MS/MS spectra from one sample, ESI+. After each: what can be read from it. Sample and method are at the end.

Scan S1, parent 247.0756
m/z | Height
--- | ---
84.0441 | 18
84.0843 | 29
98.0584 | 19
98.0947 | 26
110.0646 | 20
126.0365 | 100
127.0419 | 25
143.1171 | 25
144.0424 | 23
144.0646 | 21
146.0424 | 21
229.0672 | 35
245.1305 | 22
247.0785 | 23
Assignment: Fragments with one fitting formula: 144.0646 C6H10NO3+, 84.0441 C4H6NO+. Possible markers: 84.0441 (glutamate or glutamine fragment). No formula scored well. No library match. tR 68 s.

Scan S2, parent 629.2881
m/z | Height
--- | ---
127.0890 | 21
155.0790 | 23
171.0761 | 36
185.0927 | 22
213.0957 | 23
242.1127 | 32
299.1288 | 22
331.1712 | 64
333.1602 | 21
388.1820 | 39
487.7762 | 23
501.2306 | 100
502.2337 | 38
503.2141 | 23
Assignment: Fragments with one fitting formula: 171.0761 C7H11N2O3+. No formula scored well. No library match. tR 70 s.

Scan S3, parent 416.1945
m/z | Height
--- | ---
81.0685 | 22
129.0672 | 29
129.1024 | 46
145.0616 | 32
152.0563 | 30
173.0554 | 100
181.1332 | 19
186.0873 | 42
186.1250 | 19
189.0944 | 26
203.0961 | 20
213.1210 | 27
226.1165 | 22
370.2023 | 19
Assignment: Fragments with one fitting formula: 173.0554 C6H9N2O4+, 129.1024 C6H13N2O+. No formula scored well. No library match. tR 72 s.

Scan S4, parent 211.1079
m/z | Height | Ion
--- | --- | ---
77.0383 | 19 | C6H5+
84.0451 | 17 | C4H6NO+
86.0977 | 17 | 
91.0546 | 22 | C7H7+
93.0690 | 21 | C7H9+
96.0445 | 12 | C5H6NO+
98.0590 | 26 | C5H8NO+
103.0541 | 50 | C8H7+
114.0539 | 40 | C5H8NO2+
120.0799 | 26 | C8H10N+
121.0646 | 100 | C8H9O+
121.0874 | 13 | 
125.0694 | 16 | 
211.1072 | 37 | C10H15N2O3+ precursor
Assignment: Best ion formula, uncertain: C10H15N2O3+. (p = 0.62). tR 72 s.

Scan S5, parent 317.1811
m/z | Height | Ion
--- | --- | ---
84.0807 | 26 | C5H10N+
86.0586 | 16 | 
86.0962 | 74 | C5H12N+
87.0996 | 13 | 
130.1056 | 13 | 
135.0318 | 27 | C7H5NO2+•
140.0836 | 14 | 
143.1167 | 100 | C7H15N2O+
147.0765 | 15 | C5H11N2O3+
152.0558 | 33 | C4H10NO5+
171.0795 | 14 | 
171.1100 | 40 | 
185.0973 | 21 | 
261.1248 | 21 | 
Assignment: Likely formula C13H24N4O5 ([M+H]+, ion C13H25N4O5+). This scan alone may not settle the call. (p = 0.71). tR 72 s.
Structure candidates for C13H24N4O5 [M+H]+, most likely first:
- Gly-Leu-Gln, CC(C)CC(NC(=O)CN)C(=O)NC(CCC(N)=O)C(=O)O 11%
- Gly-Ile-Gln, CCC(C)C(NC(=O)CN)C(=O)NC(CCC(N)=O)C(=O)O 8%
- not listed 81%

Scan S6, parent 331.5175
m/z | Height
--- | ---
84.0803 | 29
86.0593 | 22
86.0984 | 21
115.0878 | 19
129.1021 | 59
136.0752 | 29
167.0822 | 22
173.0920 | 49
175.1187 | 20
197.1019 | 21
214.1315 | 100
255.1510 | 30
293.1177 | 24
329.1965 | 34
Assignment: Fragments with one fitting formula: 86.0593 C4H8NO+, 84.0803 C5H10N+. Possible markers: 84.0803 (lysine or pipecolate immonium). No formula scored well. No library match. tR 73 s.

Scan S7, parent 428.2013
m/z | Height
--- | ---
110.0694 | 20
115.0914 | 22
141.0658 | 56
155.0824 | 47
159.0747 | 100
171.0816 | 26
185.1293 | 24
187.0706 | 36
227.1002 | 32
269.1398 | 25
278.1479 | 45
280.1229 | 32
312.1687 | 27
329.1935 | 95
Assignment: No formula scored well. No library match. tR 74 s.

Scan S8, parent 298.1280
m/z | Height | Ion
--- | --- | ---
84.0803 | 32 | C5H10N+
87.0310 | 43 | 
91.0550 | 27 | C7H7+
120.0805 | 49 | C8H10N+
130.0663 | 21 | 
131.0526 | 49 | 
132.0824 | 35 | 
136.0616 | 88 | 
198.0902 | 21 | C13H12NO+
216.1031 | 19 | 
234.1116 | 100 | C13H16NO3+
235.1137 | 15 | 
262.1053 | 32 | 
280.1183 | 17 | C14H18NO5+
Assignment: Likely formula C14H19NO6 ([M+H]+, ion C14H20NO6+). (p = 0.86). tR 75 s.
Structure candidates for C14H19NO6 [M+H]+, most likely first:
- O=C(O)C(Cc1ccccc1)NCC1(O)OCC(O)C1O 38%
- O=CC(O)C(O)C(O)CNC(Cc1ccccc1)C(=O)O (in silico) 3%
- not listed 59%

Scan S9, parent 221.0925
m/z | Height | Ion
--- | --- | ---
91.0531 | 18 | C7H7+
102.9713 | 9 | 
105.0720 | 11 | 
107.0496 | 100 | C7H7O+
110.0698 | 14 | 
115.0495 | 13 | C4H7N2O2+
121.0653 | 18 | C8H9O+
130.0627 | 16 | 
132.0473 | 25 | 
132.0782 | 18 | 
141.0630 | 11 | 
158.0582 | 34 | 
170.0599 | 10 | 
178.0841 | 12 | 
Assignment: Likely formula C11H12N2O3 ([M+H]+, ion C11H13N2O3+). (p = 0.77). tR 75 s.

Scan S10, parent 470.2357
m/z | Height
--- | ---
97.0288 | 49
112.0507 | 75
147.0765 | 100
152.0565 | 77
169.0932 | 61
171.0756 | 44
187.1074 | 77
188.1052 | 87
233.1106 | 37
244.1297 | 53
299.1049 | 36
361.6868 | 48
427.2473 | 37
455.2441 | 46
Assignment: Fragments with one fitting formula: 171.0756 C7H11N2O3+, 97.0288 C5H5O2+. No formula scored well. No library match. tR 76 s.

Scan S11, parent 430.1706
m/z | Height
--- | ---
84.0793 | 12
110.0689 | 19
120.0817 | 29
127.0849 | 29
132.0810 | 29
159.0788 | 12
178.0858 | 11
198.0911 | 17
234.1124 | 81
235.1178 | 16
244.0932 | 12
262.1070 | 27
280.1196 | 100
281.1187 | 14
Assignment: Ion formula C19H28NO10+; adduct and structure open. This scan alone may not settle the call. tR 77 s.

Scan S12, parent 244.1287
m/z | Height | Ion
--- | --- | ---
95.0607 | 27 | C5H7N2+
113.0731 | 18 | 
115.0851 | 19 | 
127.0503 | 33 | C5H7N2O2+
141.0637 | 18 | 
153.1032 | 24 | 
164.0814 | 21 | C8H10N3O+
180.1127 | 20 | C9H14N3O+
181.1000 | 18 | 
198.1233 | 91 | C9H16N3O2+
210.0870 | 23 | C9H12N3O3+
214.1163 | 18 | 
226.1145 | 23 | 
244.1285 | 100 | C10H18N3O4+ precursor
Assignment: Best ion formula, uncertain: C10H18N3O4+. (p = 0.77). tR 77 s.

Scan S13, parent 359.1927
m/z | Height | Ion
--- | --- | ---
84.0803 | 18 | C5H10N+
86.0602 | 43 | C4H8NO+
86.0964 | 23 | C5H12N+
129.1039 | 9 | 
141.1038 | 10 | 
143.0768 | 8 | 
143.1183 | 27 | C7H15N2O+
169.1316 | 8 | 
187.0713 | 6 | C7H11N2O4+
189.0872 | 100 | C7H13N2O4+
203.1024 | 7 | C8H15N2O4+
212.1195 | 6 | 
226.1539 | 7 | C11H20N3O2+
231.0989 | 6 | 
Assignment: Likely formula C15H26N4O6 ([M+H]+, ion C15H27N4O6+). Likely class: Carboxylic acids and derivatives. This scan alone may not settle the call. (p = 0.92). tR 77 s.
Structure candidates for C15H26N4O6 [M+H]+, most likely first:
- CC(C)CC(NC(=O)CN)C(=O)N1CC(O)CC1C(=O)NCC(=O)O (in silico) 9%
- CCC(C)C(NC(=O)CN)C(=O)N1CC(O)CC1C(=O)NCC(=O)O (in silico) 4%
- not listed 87%

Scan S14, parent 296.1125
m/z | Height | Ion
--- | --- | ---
91.0543 | 24 | C7H7+
119.0722 | 39 | C8H9N+•
120.0802 | 100 | C8H10N+
130.0640 | 34 | C9H8N+
131.0574 | 37 | 
132.0807 | 49 | C9H10N+
136.0616 | 49 | 
162.0913 | 22 | C10H12NO+
168.0793 | 22 | 
176.1061 | 24 | C11H14NO+
204.1009 | 30 | C12H14NO2+
232.0994 | 29 | 
234.1123 | 90 | C13H16NO3+
250.1047 | 42 | 
Assignment: Likely formula C14H17NO6 ([M+H]+, ion C14H18NO6+). (p = 0.87). tR 78 s.
Structure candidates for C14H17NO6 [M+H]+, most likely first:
- 2-[[(1R)-1-carboxy-2-phenylethyl]amino]pentanedioic acid, O=C(O)CCC(NC(Cc1ccccc1)C(=O)O)C(=O)O 19%
- not listed 81%

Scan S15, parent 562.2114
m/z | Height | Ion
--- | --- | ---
86.0599 | 7 | C4H8NO+
120.0813 | 17 | C8H10N+
155.0811 | 7 | 
178.0889 | 6 | 
189.0880 | 6 | 
213.1569 | 6 | 
218.1165 | 9 | C13H16NO2+
234.1113 | 23 | C13H16NO3+
235.1084 | 6 | 
263.1068 | 7 | C18H15O2+
280.1176 | 100 | C14H18NO5+
281.1241 | 8 | C11H21O8+
412.1596 | 7 | C19H26NO9+
441.1906 | 6 | 
Assignment: Best ion formula, uncertain: C24H36NO14+. This scan alone may not settle the call. (p = 0.72). tR 78 s.

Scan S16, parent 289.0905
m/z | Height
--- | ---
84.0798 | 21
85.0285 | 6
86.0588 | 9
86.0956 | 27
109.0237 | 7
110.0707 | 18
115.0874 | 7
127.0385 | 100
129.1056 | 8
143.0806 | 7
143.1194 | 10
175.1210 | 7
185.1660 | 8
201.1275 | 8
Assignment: Mass differences fit C6H10O5 to 127.0385. Fragments with one fitting formula: 143.0806 C6H11N2O2+, 110.0707 C5H8N3+, 86.0956 C5H12N+, 85.0285 C4H5O2+, 84.0798 C5H10N+. Possible markers: 110.0707 (histidine immonium), 86.0956 (leucine or isoleucine immonium), 84.0798 (lysine or pipecolate immonium). No formula scored well. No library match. tR 79 s.

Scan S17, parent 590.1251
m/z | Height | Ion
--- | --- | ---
97.0254 | 14 | 
127.0356 | 13 | 
129.1055 | 13 | 
152.0569 | 100 | C5H6N5O+
169.0951 | 14 | 
211.1091 | 14 | 
262.1063 | 14 | 
280.1177 | 17 | 
311.0685 | 14 | 
389.1660 | 13 | 
407.2225 | 15 | 
438.0901 | 14 | 
538.2142 | 13 | 
544.2548 | 14 | 
Assignment: [M+H]+ of C19H24N7O13P; a weak lead is Nc1nc2c(ncn2C2OC(COP(=O)(O)OC3C(CO)OC(n4ccc(=O)[nH]c4=O)C3O)C(O)C2O)c(=O)[nH]1 or something close to it. (p = 0.50). tR 79 s.
Structure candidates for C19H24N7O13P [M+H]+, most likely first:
- Nc1nc2c(ncn2C2OC(CO)C(OP(=O)(O)OCC3OC(n4ccc(=O)[nH]c4=O)C(O)C3O)C2O)c(=O)[nH]1 16%
- N=c1nc(O)c2ncn(C3OC(COP(=O)(O)OC4C(O)C(CO)OC4n4ccc(O)nc4=O)C(O)C3O)c2[nH]1 10%
- Nc1nc2c(ncn2C2OC(COP(=O)(O)OC3C(CO)OC(n4ccc(=O)[nH]c4=O)C3O)C(O)C2O)c(=O)[nH]1 8%
- Nc1nc2c(ncn2C2OC(COP(=O)(O)OC3CC(O)(n4ccc(=O)[nH]c4=O)OC3CO)C(O)C2O)c(=O)[nH]1 4%
- Nc1nc2c(ncn2C2OC(CO)C(OP(=O)(O)OC3C(O)C(CO)OC3n3ccc(=O)[nH]c3=O)C2O)c(=O)[nH]1 3%
- not listed 59%

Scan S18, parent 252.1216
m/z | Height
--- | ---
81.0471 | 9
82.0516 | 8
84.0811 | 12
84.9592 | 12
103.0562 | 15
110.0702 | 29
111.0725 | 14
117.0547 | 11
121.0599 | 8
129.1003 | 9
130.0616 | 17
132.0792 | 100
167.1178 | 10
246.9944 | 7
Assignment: Best ion formula, uncertain: C13H18NO4+. This scan alone may not settle the call. tR 79 s.

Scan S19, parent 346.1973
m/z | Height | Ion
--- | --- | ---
86.0963 | 100 | C5H12N+
87.1014 | 8 | 
100.0744 | 18 | 
132.0786 | 8 | 
152.8595 | 8 | 
165.0845 | 9 | 
176.0842 | 13 | 
179.0163 | 12 | 
185.1643 | 20 | C10H21N2O+
208.1121 | 11 | 
223.9594 | 8 | 
225.1265 | 8 | 
341.0365 | 8 | 
344.1485 | 8 | 
Assignment: Likely formula C15H27N3O6 ([M+H]+, ion C15H28N3O6+). This scan alone may not settle the call. (p = 0.86). tR 82 s.

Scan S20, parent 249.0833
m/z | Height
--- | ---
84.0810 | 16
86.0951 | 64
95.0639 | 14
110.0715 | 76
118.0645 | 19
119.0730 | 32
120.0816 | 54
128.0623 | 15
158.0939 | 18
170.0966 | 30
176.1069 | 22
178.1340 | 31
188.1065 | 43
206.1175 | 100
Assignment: Best ion formula, uncertain: C10H14N2NaO4+. This scan alone may not settle the call. tR 85 s.

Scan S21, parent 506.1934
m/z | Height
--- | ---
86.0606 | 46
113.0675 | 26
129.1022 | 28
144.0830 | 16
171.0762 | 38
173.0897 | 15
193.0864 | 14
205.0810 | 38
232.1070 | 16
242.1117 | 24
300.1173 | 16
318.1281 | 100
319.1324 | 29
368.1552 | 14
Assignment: Fragments with one fitting formula: 129.1022 C6H13N2O+, 86.0606 C4H8NO+. No formula scored well. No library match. tR 85 s.

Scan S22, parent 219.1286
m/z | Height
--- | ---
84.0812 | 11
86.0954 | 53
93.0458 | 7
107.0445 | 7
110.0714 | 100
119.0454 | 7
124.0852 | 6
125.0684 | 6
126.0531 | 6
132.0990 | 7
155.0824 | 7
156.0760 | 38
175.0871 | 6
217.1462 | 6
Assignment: Fragments with one fitting formula: 84.0812 C5H10N+. No formula scored well. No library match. tR 87 s.

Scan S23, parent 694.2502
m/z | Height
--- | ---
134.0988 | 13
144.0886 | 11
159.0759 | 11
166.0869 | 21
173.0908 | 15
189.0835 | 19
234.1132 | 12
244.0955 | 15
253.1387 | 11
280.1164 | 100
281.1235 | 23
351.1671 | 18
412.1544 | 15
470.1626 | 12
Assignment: Fragments with one fitting formula: 166.0869 C9H12NO2+, 159.0759 C6H11N2O3+. No formula scored well. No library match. tR 87 s.

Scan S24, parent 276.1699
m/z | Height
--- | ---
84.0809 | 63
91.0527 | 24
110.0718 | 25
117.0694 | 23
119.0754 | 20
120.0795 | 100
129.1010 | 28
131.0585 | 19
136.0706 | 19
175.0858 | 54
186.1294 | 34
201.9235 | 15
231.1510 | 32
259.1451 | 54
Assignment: Best ion formula, uncertain: C15H22N3O2+. tR 88 s.

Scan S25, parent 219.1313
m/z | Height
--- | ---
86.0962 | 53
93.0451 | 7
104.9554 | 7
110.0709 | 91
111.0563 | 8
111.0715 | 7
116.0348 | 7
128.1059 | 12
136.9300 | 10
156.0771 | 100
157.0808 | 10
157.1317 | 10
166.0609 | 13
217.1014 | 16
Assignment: Possibly a dimer of the ion at 110.0709. Fragments with one fitting formula: 110.0709 C5H8N3+. Possible markers: 110.0709 (histidine immonium). No formula scored well. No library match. tR 88 s.

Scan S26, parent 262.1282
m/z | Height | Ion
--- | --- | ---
84.0458 | 10 | 
84.0803 | 100 | C5H10N+
87.0456 | 16 | 
88.0399 | 27 | C3H6NO2+
95.0606 | 11 | 
110.0714 | 10 | 
116.0701 | 12 | C5H10NO2+
120.0800 | 10 | C8H10N+
129.1021 | 11 | 
130.0874 | 20 | 
136.0770 | 15 | 
144.1023 | 11 | C7H14NO2+
171.0296 | 9 | 
216.1275 | 22 | 
Assignment: Ion formula C11H20NO6+; adduct and structure open. This scan alone may not settle the call. (p = 0.95). tR 89 s.

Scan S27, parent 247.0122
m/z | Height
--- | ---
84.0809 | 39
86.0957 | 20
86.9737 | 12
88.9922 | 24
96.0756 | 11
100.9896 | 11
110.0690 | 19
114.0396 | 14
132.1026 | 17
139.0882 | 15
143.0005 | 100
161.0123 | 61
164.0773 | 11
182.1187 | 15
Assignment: Mass differences fit C3H2O3 to 161.0123. No formula scored well. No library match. tR 93 s.

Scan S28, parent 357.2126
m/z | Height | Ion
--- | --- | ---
84.0813 | 35 | C5H10N+
86.0601 | 64 | C4H8NO+
86.0969 | 62 | C5H12N+
110.0702 | 13 | C5H8N3+
129.1022 | 79 | C6H13N2O+
143.1182 | 24 | C7H15N2O+
155.1192 | 14 | 
183.1474 | 16 | 
184.1131 | 13 | 
187.1089 | 14 | 
189.0875 | 100 | C7H13N2O4+
195.1110 | 13 | 
240.1303 | 20 | 
258.1428 | 20 | 
Assignment: [M+H]+ of C16H28N4O5; a weak lead is Ile-Pro-Gln, CCC(C)C(N)C(=O)N1CCCC1C(=O)NC(CCC(N)=O)C(=O)O or something close to it. This scan alone may not settle the call. (p = 0.51). tR 94 s.
Structure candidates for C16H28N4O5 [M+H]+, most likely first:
- Ile-Pro-Gln, CCC(C)C(N)C(=O)N1CCCC1C(=O)NC(CCC(N)=O)C(=O)O 28%
- Leu-Pro-Gln, CC(C)CC(N)C(=O)N1CCCC1C(=O)NC(CCC(N)=O)C(=O)O 14%
- not listed 58%

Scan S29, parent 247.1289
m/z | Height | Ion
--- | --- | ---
84.0459 | 15 | 
84.0810 | 14 | C5H10N+
86.0961 | 100 | C5H12N+
87.1001 | 16 | 
110.0699 | 9 | 
112.0832 | 7 | 
123.1032 | 6 | 
132.0998 | 8 | 
140.0023 | 8 | 
142.9989 | 8 | 
155.1193 | 7 | 
161.0097 | 29 | 
179.0225 | 16 | 
206.1287 | 6 | 
Assignment: Best ion formula, uncertain: C10H19N2O5+. Likely class: Carboxylic acids and derivatives. (p = 0.64). tR 95 s.
Structure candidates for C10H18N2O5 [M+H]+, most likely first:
- Leu-Asp, CC(C)CC(N)C(=O)NC(CC(=O)O)C(=O)O 6%
- aspartylleucine, CC(C)CC(NC(=O)C(N)CC(=O)O)C(=O)O 5%
- Ile-Asp, CCC(C)C(N)C(=O)NC(CC(=O)O)C(=O)O 3%
- beta-Aspartylleucine, CC(C)CC(NC(=O)CC(N)C(=O)O)C(=O)O 3%
- not listed 83%

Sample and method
Source: Cutibacterium acnes
Acquired on: maXis
Time: 72 h anaerobic incubation
Material: bacterial culture
Method: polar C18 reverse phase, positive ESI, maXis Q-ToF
Extract: methanol
Strain: Propionibacterium acnes HL059PA2
Medium: fecal culture medium with bile salts
Study: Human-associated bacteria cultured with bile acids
